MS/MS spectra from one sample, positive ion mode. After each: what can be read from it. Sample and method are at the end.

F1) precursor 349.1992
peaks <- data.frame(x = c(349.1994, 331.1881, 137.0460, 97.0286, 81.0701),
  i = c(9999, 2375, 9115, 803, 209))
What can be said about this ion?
Neutral losses: H2O to 331.1881. Tentative formulas, best first: C16H25N6O3+ 0.74. The first would be C16H24N6O3 as [M+H]+. If C16H25N6O3+: fragment formulas: 331.1881 C16H23N6O2+, 137.0460 C5H5N4O+, 97.0286 C5H5O2+. Eluted at 9.4 min.

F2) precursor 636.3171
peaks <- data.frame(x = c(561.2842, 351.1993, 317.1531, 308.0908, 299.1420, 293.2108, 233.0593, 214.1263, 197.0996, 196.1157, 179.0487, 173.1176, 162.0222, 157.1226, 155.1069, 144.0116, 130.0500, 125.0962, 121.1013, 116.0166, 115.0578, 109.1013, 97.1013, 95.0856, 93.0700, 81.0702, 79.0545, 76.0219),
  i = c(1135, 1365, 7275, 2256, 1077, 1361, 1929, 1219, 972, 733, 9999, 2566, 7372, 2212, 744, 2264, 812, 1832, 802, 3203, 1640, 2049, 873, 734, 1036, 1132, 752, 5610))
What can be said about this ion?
C28H50N3O11S+; most likely C28H49N3O11S as [M+H]+. No structure assigned. (p = 0.76). Eluted at 9.5 min.
Annotated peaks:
561.2842 C26H45N2O9S+ loss of C2H5NO2
351.1993 C20H31O3S+
299.1420 C14H23N2O3S+
293.2108 C18H29O3+
214.1263 C11H20NOS+
197.0996 C11H17OS+
196.1157 C11H18NS+
173.1176 C9H17O3+
162.0222 C5H8NO3S+
157.1226 C9H17O2+
155.1069 C9H15O2+
144.0116 C5H6NO2S+
130.0500 C5H8NO3+
125.0962 C8H13O+
121.1013 C9H13+
116.0166 C4H6NOS+
115.0578 C6H11S+
109.1013 C8H13+
97.1013 C7H13+
95.0856 C7H11+
93.0700 C7H9+
81.0702 C6H9+
79.0545 C6H7+
76.0219 C2H6NS+

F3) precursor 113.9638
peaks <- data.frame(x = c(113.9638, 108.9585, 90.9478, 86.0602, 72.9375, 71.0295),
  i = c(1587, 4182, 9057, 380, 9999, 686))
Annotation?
Reads as iron adduct ion (FeC2H4NO+). (p = 0.97). Eluted at 9.5 min.

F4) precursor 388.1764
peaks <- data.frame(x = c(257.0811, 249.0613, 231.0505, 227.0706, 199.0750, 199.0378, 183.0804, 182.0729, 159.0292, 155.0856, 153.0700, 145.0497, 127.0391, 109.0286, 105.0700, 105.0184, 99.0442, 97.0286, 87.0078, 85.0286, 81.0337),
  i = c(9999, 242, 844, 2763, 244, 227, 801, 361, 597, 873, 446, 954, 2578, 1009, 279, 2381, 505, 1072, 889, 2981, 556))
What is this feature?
C21H26NO6+; most likely C21H22O6 as [M+NH4]+. No structure assigned. This scan alone may not settle the call. (p = 0.81). Eluted at 9.5 min.
Annotated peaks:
257.0811 C15H13O4+
227.0706 C14H11O3+
183.0804 C13H11O+
159.0292 C6H7O5+
155.0856 C12H11+
153.0700 C12H9+
145.0497 C6H9O4+
127.0391 C6H7O3+
109.0286 C6H5O2+
105.0184 C3H5O4+
99.0442 C5H7O2+
97.0286 C5H5O2+
87.0078 C3H3O3+
85.0286 C4H5O2+
81.0337 C5H5O+

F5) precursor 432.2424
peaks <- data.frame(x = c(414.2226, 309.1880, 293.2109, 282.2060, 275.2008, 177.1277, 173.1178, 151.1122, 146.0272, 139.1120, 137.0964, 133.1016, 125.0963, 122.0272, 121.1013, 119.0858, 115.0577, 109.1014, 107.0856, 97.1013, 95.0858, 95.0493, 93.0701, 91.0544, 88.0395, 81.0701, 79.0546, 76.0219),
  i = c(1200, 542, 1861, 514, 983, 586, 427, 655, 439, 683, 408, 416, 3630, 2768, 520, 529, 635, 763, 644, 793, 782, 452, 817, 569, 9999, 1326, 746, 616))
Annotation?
Tentative composition C21H38NO6S+. (p = 0.74). Eluted at 9.6 min.
Annotated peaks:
309.1880 C18H29O2S+
293.2109 C18H29O3+
282.2060 C16H28NO3+
275.2008 C18H27O2+
177.1277 C12H17O+
173.1178 C9H17O3+
151.1122 C10H15O+
146.0272 C5H8NO2S+
139.1120 C9H15O+
137.0964 C9H13O+
133.1016 C10H13+
125.0963 C8H13O+
122.0272 C3H8NO2S+
121.1013 C9H13+
119.0858 C9H11+
115.0577 C6H11S+
109.1014 C8H13+
107.0856 C8H11+
97.1013 C7H13+
95.0858 C7H11+
95.0493 C6H7O+
93.0701 C7H9+
91.0544 C7H7+
88.0395 C3H6NO2+
81.0701 C6H9+
79.0546 C6H7+
76.0219 C2H6NS+

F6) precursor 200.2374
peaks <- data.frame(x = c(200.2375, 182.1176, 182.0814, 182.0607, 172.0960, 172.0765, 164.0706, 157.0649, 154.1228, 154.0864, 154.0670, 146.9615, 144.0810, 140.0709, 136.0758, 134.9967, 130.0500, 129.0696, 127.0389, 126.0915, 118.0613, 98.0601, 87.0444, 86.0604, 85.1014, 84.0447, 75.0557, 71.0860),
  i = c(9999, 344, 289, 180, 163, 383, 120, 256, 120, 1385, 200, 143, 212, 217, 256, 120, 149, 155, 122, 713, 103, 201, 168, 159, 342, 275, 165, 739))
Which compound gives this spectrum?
Tentative composition C13H30N+. Eluted at 9.6 min.

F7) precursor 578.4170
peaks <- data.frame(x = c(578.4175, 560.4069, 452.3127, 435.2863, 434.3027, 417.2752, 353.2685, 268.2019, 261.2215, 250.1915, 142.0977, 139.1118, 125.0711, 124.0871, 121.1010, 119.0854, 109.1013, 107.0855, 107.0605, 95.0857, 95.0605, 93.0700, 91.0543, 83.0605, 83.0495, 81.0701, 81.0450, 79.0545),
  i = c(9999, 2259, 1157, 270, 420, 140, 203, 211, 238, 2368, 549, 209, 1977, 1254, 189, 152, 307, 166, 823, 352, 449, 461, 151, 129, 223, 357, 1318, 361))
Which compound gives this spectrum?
Tentative composition C32H56N3O6+. (p = 0.59). Eluted at 9.6 min.
Annotated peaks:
578.4175 C32H56N3O6+ precursor
560.4069 C32H54N3O5+ loss of H2O
452.3127 C24H42N3O5+
435.2863 C24H39N2O5+
434.3027 C24H40N3O4+
417.2752 C24H37N2O4+
353.2685 C21H37O4+
268.2019 C14H26N3O2+
261.2215 C18H29O+
250.1915 C14H24N3O+
142.0977 C6H12N3O+
139.1118 C9H15O+
125.0711 C6H9N2O+
124.0871 C6H10N3+
121.1010 C9H13+
119.0854 C9H11+
109.1013 C8H13+
107.0855 C8H11+
107.0605 C6H7N2+
95.0857 C7H11+
95.0605 C5H7N2+
93.0700 C7H9+
91.0543 C7H7+
83.0605 C4H7N2+
81.0701 C6H9+
81.0450 C4H5N2+
79.0545 C6H7+

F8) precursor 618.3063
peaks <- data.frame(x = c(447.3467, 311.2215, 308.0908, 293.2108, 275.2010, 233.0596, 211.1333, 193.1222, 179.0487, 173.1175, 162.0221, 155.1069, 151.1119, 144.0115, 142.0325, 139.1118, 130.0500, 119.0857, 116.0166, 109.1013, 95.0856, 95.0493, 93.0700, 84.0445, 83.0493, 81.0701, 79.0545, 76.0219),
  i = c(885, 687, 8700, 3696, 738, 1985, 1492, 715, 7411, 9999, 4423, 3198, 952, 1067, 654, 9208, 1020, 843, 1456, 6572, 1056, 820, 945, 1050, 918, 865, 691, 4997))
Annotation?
C28H48N3O10S+; most likely C28H47N3O10S as [M+H]+. No structure assigned. (p = 0.71). Eluted at 9.6 min.
Annotated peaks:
311.2215 C18H31O4+
293.2108 C18H29O3+
275.2010 C18H27O2+
211.1333 C12H19O3+
193.1222 C12H17O2+
173.1175 C9H17O3+
162.0221 C5H8NO3S+
155.1069 C9H15O2+
151.1119 C10H15O+
144.0115 C5H6NO2S+
142.0325 C6H8NOS+
139.1118 C9H15O+
130.0500 C5H8NO3+
119.0857 C9H11+
116.0166 C4H6NOS+
109.1013 C8H13+
95.0856 C7H11+
95.0493 C6H7O+
93.0700 C7H9+
84.0445 C4H6NO+
83.0493 C5H7O+
81.0701 C6H9+
79.0545 C6H7+
76.0219 C2H6NS+

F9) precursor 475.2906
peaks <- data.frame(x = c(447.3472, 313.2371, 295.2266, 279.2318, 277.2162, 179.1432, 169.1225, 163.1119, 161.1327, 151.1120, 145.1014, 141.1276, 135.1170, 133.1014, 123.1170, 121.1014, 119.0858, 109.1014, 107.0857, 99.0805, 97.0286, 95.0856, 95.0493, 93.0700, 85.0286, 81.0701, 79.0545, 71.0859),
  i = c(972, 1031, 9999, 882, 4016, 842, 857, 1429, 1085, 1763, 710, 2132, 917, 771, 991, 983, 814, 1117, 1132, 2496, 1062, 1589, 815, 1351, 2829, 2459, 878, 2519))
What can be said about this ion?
Tentative composition C24H43O9+. (p = 0.76). Eluted at 9.6 min.
Annotated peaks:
313.2371 C18H33O4+
295.2266 C18H31O3+
279.2318 C18H31O2+
277.2162 C18H29O2+
179.1432 C12H19O+
169.1225 C10H17O2+
163.1119 C11H15O+
161.1327 C12H17+
151.1120 C10H15O+
145.1014 C11H13+
141.1276 C9H17O+
135.1170 C10H15+
133.1014 C10H13+
123.1170 C9H15+
121.1014 C9H13+
119.0858 C9H11+
109.1014 C8H13+
107.0857 C8H11+
99.0805 C6H11O+
97.0286 C5H5O2+
95.0856 C7H11+
95.0493 C6H7O+
93.0700 C7H9+
85.0286 C4H5O2+
81.0701 C6H9+
79.0545 C6H7+
71.0859 C5H11+

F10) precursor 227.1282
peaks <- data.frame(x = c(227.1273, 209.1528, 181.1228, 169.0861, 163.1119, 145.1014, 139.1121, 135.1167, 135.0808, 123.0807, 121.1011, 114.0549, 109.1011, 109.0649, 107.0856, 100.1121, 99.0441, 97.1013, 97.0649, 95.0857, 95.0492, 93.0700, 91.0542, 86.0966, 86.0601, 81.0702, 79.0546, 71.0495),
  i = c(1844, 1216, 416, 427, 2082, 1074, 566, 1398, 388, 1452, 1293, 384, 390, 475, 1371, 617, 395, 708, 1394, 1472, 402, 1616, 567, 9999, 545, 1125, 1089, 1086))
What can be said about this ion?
Neutral losses: CH2O2 + H2O to 163.1119, C5H8O4 to 95.0857, C6H10O4 to 81.0702. Fragments with one fitting formula: 163.1119 C11H15O+, 139.1121 C9H15O+, 135.1167 C10H15+, 123.0807 C8H11O+, 121.1011 C9H13+, 107.0856 C8H11+, 97.1013 C7H13+, 97.0649 C6H9O+, 95.0857 C7H11+, 93.0700 C7H9+, 91.0542 C7H7+, 86.0966 C5H12N+, 81.0702 C6H9+, 79.0546 C6H7+, 71.0495 C4H7O+. Eluted at 9.7 min.

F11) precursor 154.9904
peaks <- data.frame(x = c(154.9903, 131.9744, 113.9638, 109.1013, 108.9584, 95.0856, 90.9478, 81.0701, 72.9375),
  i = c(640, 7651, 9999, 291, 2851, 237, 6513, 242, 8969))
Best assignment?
Likely inorganic or metal-containing ion. (p = 0.80). Eluted at 9.7 min.

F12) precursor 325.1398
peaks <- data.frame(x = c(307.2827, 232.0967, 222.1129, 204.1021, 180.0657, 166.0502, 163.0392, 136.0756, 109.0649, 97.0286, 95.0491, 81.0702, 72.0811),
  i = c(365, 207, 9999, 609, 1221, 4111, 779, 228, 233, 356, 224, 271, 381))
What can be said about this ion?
C15H21N2O6+; most likely C15H20N2O6 as [M+H]+. No structure assigned. (p = 0.90). Eluted at 9.7 min.
Annotated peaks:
222.1129 C12H16NO3+
204.1021 C12H14NO2+
180.0657 C9H10NO3+
166.0502 C8H8NO3+
163.0392 C9H7O3+

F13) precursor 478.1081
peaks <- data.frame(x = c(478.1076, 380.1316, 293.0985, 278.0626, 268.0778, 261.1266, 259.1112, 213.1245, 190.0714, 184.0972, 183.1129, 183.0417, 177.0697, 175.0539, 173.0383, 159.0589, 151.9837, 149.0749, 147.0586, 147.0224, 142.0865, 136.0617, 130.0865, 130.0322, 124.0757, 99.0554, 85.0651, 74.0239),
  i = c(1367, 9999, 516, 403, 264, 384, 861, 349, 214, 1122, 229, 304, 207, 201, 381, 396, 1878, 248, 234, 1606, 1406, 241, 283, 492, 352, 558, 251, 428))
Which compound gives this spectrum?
Neutral losses: H3PO4 to 380.1316. Fragments with one fitting formula: 142.0865 C7H12NO2+, 99.0554 C4H7N2O+. Eluted at 9.7 min.

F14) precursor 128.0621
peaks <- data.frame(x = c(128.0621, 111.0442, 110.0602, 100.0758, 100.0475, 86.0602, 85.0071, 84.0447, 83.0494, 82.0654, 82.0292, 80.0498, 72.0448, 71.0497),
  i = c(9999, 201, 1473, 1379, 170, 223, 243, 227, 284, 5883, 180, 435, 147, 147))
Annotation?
No annotation. Eluted at 9.8 min.

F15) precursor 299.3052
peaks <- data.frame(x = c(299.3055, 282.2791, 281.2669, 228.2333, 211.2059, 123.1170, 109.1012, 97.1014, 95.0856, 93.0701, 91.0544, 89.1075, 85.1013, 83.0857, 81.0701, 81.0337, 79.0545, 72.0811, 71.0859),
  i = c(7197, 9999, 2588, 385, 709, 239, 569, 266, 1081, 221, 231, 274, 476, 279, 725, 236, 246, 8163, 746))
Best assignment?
C18H39N2O+; most likely C18H38N2O as [M+H]+. No structure assigned. (p = 0.99). Eluted at 9.8 min.
Candidates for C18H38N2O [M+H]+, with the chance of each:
N-(4-aminobutyl)tetradecanamide, CCCCCCCCCCCCCC(=O)NCCCCN, p=0.30
none of these, p=0.70
Annotated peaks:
299.3055 C18H39N2O+ precursor
282.2791 C18H36NO+ loss of NH3
211.2059 C14H27O+ loss of C4H12N2
109.1012 C8H13+
95.0856 C7H11+
85.1013 C6H13+
81.0701 C6H9+
72.0811 C4H10N+
71.0859 C5H11+

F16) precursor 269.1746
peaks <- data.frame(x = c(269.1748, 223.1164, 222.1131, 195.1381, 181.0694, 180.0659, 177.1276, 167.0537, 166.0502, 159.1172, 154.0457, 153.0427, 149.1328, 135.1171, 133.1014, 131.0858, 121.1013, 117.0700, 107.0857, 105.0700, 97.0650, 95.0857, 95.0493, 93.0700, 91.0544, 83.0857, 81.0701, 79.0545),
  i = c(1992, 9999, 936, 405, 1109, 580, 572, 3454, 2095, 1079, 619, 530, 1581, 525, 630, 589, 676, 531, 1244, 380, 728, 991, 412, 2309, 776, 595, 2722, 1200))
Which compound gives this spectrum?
Composition C15H25O4+; not identified further. This ion alone may not settle the call. Much of the strong signal is not assigned to this ion. Eluted at 9.8 min.

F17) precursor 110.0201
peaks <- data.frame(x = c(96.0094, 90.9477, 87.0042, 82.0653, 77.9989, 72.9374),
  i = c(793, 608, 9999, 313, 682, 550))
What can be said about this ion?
Reads as magnesium adduct ion (MgC2H4N3O+). This scan alone may not settle the call. (p = 0.90). Eluted at 9.8 min.

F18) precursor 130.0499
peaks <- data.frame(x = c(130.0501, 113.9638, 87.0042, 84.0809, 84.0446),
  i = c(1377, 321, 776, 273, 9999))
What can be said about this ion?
C5H8NO3+; most likely C5H7NO3 as [M+H]+. No structure assigned. (p = 0.89). Eluted at 9.9 min.
Candidates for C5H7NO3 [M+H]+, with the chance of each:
Pyroglutamic acid, O=C1CCC(C(=O)O)N1, p=0.22
none of these, p=0.78
Annotated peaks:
130.0501 C5H8NO3+ precursor
84.0446 C4H6NO+ loss of CH2O2

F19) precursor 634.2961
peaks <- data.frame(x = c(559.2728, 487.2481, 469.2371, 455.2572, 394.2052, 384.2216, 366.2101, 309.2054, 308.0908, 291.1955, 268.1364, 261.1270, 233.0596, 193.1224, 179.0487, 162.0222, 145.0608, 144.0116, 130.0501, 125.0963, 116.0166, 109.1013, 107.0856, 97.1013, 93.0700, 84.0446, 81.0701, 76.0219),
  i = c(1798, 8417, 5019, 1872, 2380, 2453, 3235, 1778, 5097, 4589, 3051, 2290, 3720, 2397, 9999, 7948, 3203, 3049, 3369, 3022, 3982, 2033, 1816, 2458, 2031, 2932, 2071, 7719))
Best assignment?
Fragments with one fitting formula: 145.0608 C5H9N2O3+, 130.0501 C5H8NO3+, 125.0963 C8H13O+, 109.1013 C8H13+, 107.0856 C8H11+, 97.1013 C7H13+, 93.0700 C7H9+, 84.0446 C4H6NO+, 81.0701 C6H9+. Eluted at 9.9 min.

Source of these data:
Organism: Solanum lycopersicum
Acquired on: Q Exactive
Extract: methanol-water (1:1)
Material: Skin
Method: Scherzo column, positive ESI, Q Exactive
Data set: Tomato Endophyte Positive Mode
Tags: Tomato, Endophyte
